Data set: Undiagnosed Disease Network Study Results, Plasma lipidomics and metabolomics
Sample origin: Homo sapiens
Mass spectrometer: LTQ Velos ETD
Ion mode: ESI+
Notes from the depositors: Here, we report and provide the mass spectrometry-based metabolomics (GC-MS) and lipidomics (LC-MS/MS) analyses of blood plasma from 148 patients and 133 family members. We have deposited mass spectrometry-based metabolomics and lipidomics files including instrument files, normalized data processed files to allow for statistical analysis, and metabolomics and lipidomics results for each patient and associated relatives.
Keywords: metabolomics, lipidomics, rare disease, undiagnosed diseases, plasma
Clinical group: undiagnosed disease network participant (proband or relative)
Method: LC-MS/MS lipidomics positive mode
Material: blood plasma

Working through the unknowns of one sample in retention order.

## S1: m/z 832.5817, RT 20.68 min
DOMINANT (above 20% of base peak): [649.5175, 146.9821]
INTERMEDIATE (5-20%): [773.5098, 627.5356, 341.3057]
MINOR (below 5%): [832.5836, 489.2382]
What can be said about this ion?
Fragment formulas: 773.5098 C43H75NaO8P+, 627.5356 C41H71O4+, 489.2382 C25H39NaO6P+, 341.3057 C21H41O3+, 146.9821 C2H5NaO4P+. A weak lead: PC 38:4, C46H84NO8P, [M+Na]+. (p = 0.50)

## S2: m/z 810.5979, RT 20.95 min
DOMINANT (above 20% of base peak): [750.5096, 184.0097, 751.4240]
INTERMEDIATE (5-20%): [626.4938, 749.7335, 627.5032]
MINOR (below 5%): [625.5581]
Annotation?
Ion formula probably C46H85NO8P+. A better scan would help confirm this. Some main peaks are unassigned, so the spectrum may be mixed.

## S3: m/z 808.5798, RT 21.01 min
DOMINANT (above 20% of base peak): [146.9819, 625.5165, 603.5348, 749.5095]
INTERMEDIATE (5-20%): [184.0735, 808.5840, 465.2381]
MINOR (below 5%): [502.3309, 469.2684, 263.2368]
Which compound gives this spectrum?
Main product ions: 749.5095 C41H75NaO8P+, 465.2381 C23H39NaO6P+, 146.9819 C2H5NaO4P+. Likely formula C44H84NO8P ([M+Na]+, ion C44H84NNaO8P+). Likely class: Glycerophospholipids. (p = 0.70)

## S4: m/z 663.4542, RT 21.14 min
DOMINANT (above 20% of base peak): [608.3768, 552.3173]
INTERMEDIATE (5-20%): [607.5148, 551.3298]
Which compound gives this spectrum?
Ion formula C42H64O4P+; adduct and structure open. A better scan would help confirm this. Some main peaks are unassigned, so the spectrum may be mixed.

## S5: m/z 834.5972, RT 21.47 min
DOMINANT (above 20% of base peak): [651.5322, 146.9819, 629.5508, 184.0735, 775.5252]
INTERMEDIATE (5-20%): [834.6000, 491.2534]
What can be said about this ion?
Main product ions: 775.5252 C43H77NaO8P+, 491.2534 C25H41NaO6P+, 146.9819 C2H5NaO4P+. Ion formula probably C46H86NNaO8P+. Likely class: Glycerophospholipids. (p = 0.59)

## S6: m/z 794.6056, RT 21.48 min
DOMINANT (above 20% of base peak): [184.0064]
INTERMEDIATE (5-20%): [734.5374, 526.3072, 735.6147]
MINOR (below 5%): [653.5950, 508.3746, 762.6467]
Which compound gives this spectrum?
Ion formula probably C46H85NO7P+. Likely class: Glycerophospholipids. A better scan would help confirm this. (p = 0.79)

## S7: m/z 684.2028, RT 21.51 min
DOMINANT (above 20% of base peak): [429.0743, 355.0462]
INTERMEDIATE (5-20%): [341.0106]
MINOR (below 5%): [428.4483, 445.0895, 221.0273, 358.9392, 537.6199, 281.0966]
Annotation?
Reads as siloxane background ion. A better scan would help confirm this. (p = 0.93)

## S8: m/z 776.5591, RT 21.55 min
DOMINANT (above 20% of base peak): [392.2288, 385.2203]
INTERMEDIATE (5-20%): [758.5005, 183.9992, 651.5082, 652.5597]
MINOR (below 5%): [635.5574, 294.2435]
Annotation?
Ion formula probably C45H79NO7P+. A better scan would help confirm this.

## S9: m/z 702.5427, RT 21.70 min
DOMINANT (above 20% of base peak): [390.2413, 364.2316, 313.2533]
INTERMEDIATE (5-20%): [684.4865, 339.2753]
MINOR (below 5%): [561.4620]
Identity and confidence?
Ion formula C39H77NO7P+; adduct and structure open. Likely class: Glycerophospholipids. A better scan would help confirm this. (p = 0.95)

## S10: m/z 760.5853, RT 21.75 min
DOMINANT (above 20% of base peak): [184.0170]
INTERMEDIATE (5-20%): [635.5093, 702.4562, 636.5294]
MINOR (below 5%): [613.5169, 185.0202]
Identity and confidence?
Ion formula C42H83NO8P+; adduct and structure open. A better scan would help confirm this.

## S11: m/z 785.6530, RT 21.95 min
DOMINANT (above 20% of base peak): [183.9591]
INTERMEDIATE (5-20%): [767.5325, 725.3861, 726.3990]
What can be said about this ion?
Ion formula probably C45H90N2O6P+. Some main peaks are unassigned, so the spectrum may be mixed.

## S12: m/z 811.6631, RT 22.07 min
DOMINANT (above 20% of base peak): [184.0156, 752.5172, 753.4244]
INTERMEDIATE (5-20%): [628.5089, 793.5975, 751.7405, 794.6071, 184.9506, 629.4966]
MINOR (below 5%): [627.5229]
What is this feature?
Ion formula probably C45H93N2NaO6P+. A better scan would help confirm this. Some main peaks are unassigned, so the spectrum may be mixed.

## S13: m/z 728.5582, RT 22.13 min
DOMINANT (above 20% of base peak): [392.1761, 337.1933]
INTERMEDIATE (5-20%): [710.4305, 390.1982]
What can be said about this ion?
Ion formula probably C41H79NO7P+.

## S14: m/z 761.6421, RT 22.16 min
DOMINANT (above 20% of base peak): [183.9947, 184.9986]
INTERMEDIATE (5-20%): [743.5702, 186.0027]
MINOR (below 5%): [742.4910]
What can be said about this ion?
Ion formula probably C43H88N2O6P+. The selected precursor is its M+2 isotope peak.

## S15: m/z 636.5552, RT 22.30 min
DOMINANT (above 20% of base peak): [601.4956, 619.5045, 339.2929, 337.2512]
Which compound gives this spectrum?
Ion formula probably C39H74NO5+. Some main peaks are unassigned, so the spectrum may be mixed.

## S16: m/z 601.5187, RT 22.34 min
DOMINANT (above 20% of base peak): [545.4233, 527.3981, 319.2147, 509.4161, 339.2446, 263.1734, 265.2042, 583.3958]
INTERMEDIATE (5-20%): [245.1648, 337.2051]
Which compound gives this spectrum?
Ion formula probably C39H69O4+. A better scan would help confirm this. Some main peaks are unassigned, so the spectrum may be mixed.

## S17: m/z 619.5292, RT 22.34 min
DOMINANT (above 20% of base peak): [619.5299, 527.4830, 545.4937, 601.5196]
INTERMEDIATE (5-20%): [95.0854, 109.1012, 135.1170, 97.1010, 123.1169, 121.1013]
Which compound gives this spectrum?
Assigned ions: 601.5196 C39H69O4+, 545.4937 C36H65O3+, 527.4830 C36H63O2+, 135.1170 C10H15+, 109.1012 C8H13+, 95.0854 C7H11+. Likely formula C39H70O5 ([M+H]+, ion C39H71O5+). (p = 0.85)

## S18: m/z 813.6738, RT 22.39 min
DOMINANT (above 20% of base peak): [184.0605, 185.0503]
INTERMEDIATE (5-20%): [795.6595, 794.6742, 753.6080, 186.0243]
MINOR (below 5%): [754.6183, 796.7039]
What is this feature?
Ion formula probably C47H92N2O6P+. The selected precursor is its M+2 isotope peak.

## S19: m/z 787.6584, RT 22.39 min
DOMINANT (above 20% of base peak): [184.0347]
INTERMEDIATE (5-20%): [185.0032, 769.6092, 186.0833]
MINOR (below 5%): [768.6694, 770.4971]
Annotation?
Ion formula probably C45H90N2O6P+. The selected precursor is its M+2 isotope peak.

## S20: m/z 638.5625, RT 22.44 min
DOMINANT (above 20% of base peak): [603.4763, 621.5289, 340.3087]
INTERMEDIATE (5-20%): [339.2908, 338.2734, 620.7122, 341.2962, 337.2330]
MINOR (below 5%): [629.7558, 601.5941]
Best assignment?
Ion formula probably C39H74NO5+. The selected precursor is its M+2 isotope peak.

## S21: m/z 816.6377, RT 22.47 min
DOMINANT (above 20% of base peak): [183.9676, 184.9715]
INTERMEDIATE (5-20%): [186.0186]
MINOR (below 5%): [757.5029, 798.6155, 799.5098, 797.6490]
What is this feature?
Ion formula probably C46H89NO8P+. The selected precursor is its M+2 isotope peak.

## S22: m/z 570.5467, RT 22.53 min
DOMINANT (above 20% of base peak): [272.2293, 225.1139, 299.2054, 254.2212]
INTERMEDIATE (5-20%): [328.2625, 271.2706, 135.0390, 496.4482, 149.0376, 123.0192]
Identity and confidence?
Ion formula probably C35H72NO4+. A better scan would help confirm this. Some main peaks are unassigned, so the spectrum may be mixed.

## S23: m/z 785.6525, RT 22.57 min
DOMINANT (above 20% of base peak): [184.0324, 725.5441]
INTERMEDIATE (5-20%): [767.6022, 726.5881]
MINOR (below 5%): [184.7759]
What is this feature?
Ion formula probably C45H90N2O6P+. A better scan would help confirm this.

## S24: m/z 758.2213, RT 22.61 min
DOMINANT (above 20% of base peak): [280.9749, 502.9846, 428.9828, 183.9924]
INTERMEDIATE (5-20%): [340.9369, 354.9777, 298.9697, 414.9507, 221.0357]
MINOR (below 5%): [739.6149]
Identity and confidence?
Reads as siloxane background ion. A better scan would help confirm this. (p = 0.93)

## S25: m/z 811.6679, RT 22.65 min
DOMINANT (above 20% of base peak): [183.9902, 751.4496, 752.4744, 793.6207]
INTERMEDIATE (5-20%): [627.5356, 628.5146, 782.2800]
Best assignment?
Ion formula C47H92N2O6P+; adduct and structure open. A better scan would help confirm this. Some main peaks are unassigned, so the spectrum may be mixed.

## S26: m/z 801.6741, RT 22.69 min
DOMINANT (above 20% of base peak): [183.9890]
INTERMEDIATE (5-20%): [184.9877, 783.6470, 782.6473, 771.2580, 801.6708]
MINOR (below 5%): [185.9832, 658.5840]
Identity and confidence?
A weak lead: SM 41:2;O2, C46H91N2O6P, [M+H]+. The selected precursor is its M+2 isotope peak. (p = 0.60)

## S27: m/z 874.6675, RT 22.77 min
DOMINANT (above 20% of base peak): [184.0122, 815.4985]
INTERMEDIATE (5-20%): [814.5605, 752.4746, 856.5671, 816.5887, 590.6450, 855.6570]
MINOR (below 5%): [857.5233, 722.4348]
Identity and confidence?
Ion formula probably C52H93NO7P+. A better scan would help confirm this. (p = 0.79)

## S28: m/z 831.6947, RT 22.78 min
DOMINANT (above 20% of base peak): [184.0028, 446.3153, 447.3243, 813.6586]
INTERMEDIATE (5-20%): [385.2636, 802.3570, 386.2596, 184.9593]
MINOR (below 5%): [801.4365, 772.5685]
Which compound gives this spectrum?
Ion formula probably C47H96N2O7P+. A better scan would help confirm this. (p = 0.72)

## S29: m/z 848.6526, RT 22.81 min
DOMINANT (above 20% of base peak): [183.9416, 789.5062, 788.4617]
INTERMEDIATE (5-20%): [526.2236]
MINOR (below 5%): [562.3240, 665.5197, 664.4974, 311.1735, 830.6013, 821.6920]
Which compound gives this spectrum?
Ion formula probably C50H91NO7P+. A better scan would help confirm this. Some main peaks are unassigned, so the spectrum may be mixed.

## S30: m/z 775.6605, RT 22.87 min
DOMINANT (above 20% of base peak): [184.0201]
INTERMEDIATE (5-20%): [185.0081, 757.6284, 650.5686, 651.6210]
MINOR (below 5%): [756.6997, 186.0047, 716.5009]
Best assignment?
Ion formula probably C44H90N2O6P+. The selected precursor is its M+2 isotope peak.

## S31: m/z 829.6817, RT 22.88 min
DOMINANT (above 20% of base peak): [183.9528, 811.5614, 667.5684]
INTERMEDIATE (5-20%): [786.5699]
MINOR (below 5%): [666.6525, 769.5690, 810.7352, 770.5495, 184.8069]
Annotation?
Ion formula probably C47H94N2O7P+. A better scan would help confirm this.

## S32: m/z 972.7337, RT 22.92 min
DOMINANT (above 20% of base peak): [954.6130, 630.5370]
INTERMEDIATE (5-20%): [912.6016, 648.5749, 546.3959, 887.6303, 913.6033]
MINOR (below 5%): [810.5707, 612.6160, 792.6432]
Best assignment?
Ion formula probably C54H102NO13+. A better scan would help confirm this. Some main peaks are unassigned, so the spectrum may be mixed.

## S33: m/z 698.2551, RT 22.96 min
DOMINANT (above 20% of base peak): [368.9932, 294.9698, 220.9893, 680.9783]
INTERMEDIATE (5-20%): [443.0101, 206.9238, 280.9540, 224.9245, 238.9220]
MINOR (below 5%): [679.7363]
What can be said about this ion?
Reads as siloxane background ion. A better scan would help confirm this. (p = 0.93)

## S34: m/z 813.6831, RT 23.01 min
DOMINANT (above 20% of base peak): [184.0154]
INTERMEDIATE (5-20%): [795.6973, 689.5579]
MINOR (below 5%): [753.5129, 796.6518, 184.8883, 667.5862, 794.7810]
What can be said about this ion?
Ion formula probably C47H94N2O6P+. A better scan would help confirm this. (p = 0.69)
